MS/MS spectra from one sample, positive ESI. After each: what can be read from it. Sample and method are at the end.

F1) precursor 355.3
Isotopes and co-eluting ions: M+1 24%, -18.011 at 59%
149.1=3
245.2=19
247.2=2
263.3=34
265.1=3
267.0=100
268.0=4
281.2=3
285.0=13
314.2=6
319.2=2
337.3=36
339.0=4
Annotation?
Best ion formula, uncertain: C21H39O4+. The call may need more than this one scan. Retention time: 100.1 min. Energy setting: 35.

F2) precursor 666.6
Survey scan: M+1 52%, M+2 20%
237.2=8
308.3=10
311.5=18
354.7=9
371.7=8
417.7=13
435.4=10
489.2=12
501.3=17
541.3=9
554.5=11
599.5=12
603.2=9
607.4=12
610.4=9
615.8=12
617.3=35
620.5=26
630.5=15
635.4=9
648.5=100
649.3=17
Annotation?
Best ion formula, uncertain: C41H80NO5+. The call may need more than this one scan. Retention time: 100.8 min. Energy setting: 35.

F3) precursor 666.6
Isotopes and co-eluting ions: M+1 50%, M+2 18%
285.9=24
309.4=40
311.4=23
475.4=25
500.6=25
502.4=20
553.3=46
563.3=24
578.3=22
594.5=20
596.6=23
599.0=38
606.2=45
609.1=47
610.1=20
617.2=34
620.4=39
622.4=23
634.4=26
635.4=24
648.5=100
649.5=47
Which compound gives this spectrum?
Best ion formula, uncertain: C41H80NO5+. The call may need more than this one scan. Retention time: 100.8 min. Energy setting: 35.

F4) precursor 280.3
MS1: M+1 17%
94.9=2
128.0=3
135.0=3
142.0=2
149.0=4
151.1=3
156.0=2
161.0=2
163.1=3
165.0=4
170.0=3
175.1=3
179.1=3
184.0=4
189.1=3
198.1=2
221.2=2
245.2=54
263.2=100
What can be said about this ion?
Best ion formula, uncertain: C18H34NO+. The call may need more than this one scan. Retention time: 101.3 min. Energy setting: 35.

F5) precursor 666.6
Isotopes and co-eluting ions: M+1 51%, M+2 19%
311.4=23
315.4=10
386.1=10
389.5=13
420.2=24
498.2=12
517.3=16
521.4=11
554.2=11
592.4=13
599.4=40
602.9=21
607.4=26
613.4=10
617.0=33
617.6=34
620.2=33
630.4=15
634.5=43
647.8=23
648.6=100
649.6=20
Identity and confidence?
Best ion formula, uncertain: C41H80NO5+. The call may need more than this one scan. Retention time: 101.3 min. Energy setting: 35.

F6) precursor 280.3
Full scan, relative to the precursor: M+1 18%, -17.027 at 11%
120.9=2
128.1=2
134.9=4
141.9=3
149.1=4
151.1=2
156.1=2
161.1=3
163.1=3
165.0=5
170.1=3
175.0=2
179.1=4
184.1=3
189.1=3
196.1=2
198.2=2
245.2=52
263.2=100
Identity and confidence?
Best ion formula, uncertain: C18H34NO+. The call may need more than this one scan. Retention time: 101.4 min. Energy setting: 35.

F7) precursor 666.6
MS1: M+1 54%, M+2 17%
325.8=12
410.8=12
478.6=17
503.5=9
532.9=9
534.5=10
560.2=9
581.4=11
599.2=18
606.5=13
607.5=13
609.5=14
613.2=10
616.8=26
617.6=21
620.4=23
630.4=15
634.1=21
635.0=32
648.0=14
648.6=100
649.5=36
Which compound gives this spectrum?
Best ion formula, uncertain: C41H80NO5+. The call may need more than this one scan. Retention time: 101.7 min. Energy setting: 35.

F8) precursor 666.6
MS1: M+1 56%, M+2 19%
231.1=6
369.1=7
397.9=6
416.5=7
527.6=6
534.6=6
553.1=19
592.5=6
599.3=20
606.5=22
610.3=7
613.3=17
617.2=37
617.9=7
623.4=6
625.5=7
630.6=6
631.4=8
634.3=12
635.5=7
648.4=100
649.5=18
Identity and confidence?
Best ion formula, uncertain: C41H80NO5+. The call may need more than this one scan. Retention time: 101.8 min. Energy setting: 35.

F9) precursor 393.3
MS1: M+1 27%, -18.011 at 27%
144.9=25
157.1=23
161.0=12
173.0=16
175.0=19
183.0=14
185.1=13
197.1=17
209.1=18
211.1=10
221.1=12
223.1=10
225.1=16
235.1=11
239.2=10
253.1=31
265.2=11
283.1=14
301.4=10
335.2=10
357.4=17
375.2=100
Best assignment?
Best ion formula, uncertain: C27H37O2+. The call may need more than this one scan. Retention time: 101.8 min. Energy setting: 35.

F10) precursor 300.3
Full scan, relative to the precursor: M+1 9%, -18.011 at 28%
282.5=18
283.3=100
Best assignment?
Best ion formula, uncertain: C18H38NO2+. The call may need more than this one scan. Confidence 0.77. Retention time: 102.1 min. Energy setting: 35.

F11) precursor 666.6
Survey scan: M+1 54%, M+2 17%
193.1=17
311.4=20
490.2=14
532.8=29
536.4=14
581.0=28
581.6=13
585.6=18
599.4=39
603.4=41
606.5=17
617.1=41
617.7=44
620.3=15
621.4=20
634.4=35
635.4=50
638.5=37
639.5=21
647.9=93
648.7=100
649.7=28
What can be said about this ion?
Best ion formula, uncertain: C41H80NO5+. The call may need more than this one scan. Retention time: 102.2 min. Energy setting: 35.

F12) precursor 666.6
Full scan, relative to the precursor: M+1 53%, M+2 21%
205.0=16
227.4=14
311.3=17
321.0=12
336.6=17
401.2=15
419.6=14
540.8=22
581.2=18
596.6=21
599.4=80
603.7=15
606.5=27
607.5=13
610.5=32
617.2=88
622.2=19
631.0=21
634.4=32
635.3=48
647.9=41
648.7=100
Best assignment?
Best ion formula, uncertain: C41H80NO5+. The call may need more than this one scan. Retention time: 102.3 min. Energy setting: 35.

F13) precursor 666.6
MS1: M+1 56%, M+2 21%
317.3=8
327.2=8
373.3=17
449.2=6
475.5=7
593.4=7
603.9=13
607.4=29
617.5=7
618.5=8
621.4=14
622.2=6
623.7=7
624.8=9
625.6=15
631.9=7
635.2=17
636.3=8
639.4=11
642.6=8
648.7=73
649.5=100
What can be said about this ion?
Best ion formula, uncertain: C41H80NO5+. The call may need more than this one scan. Retention time: 102.7 min. Energy setting: 35.

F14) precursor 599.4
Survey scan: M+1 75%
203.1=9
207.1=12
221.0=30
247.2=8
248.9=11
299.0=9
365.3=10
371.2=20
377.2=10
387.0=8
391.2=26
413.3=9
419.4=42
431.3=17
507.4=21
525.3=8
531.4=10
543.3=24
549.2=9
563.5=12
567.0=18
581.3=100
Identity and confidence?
Best ion formula, uncertain: C40H55O4+. The call may need more than this one scan. Retention time: 103.2 min. Energy setting: 35.

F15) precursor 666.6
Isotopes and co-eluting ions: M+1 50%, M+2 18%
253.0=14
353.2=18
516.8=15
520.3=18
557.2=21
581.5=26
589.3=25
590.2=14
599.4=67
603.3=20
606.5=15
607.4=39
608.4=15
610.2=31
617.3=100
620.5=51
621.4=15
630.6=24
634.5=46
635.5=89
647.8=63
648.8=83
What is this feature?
Best ion formula, uncertain: C41H80NO5+. The call may need more than this one scan. Retention time: 103.2 min. Energy setting: 35.

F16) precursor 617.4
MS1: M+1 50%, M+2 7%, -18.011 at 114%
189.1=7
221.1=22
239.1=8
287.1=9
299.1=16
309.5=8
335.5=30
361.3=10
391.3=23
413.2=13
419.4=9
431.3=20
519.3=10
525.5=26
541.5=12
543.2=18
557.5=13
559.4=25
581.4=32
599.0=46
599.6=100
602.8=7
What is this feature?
Best ion formula, uncertain: C40H57O5+. The call may need more than this one scan. Retention time: 103.2 min. Energy setting: 35.

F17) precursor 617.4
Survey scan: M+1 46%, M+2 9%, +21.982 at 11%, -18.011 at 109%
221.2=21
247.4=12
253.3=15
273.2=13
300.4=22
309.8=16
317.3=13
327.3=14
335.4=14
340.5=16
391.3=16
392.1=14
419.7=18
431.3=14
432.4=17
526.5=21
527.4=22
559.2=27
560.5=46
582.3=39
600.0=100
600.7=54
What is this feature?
Best ion formula, uncertain: C40H57O5+. The call may need more than this one scan. Retention time: 103.3 min. Energy setting: 35.

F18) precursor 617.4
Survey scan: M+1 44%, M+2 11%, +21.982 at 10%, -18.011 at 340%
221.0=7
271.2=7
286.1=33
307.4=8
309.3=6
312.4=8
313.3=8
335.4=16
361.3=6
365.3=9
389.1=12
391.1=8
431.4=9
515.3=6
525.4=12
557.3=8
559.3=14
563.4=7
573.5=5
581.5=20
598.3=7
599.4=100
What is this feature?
Best ion formula, uncertain: C40H57O5+. The call may need more than this one scan. Retention time: 103.6 min. Energy setting: 35.

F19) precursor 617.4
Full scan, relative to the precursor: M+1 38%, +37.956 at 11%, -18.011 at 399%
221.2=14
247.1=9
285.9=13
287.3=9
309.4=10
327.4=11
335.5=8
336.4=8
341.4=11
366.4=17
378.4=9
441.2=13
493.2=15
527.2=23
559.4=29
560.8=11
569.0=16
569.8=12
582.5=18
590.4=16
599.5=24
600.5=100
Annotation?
Best ion formula, uncertain: C40H57O5+. The call may need more than this one scan. Retention time: 103.8 min. Energy setting: 35.

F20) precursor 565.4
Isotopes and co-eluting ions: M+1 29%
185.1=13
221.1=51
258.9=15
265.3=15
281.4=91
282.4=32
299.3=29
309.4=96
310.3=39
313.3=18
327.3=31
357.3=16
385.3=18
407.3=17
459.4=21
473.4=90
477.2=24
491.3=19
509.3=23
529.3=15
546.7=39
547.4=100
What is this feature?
Best ion formula, uncertain: C40H53O2+. The call may need more than this one scan. Retention time: 103.9 min. Energy setting: 35.

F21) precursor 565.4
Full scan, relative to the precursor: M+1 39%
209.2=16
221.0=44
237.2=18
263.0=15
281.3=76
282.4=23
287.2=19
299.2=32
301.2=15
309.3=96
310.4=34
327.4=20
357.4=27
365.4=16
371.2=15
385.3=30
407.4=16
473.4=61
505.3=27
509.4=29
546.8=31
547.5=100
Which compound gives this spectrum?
Best ion formula, uncertain: C40H53O2+. The call may need more than this one scan. Retention time: 104.1 min. Energy setting: 35.

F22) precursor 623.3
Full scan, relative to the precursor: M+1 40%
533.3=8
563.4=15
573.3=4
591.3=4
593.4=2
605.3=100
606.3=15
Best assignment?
Best ion formula, uncertain: C36H39N4O6+. The call may need more than this one scan. Retention time: 104.8 min. Energy setting: 35.

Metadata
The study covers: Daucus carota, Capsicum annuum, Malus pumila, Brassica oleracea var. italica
Instrument: LTQ-FT (Thermo Fisher Scientific)
This injection: tissue: stalk and floret; isolate: KDRI2022_SE62_KP002; organism: Brassica oleracea var. italica
Study: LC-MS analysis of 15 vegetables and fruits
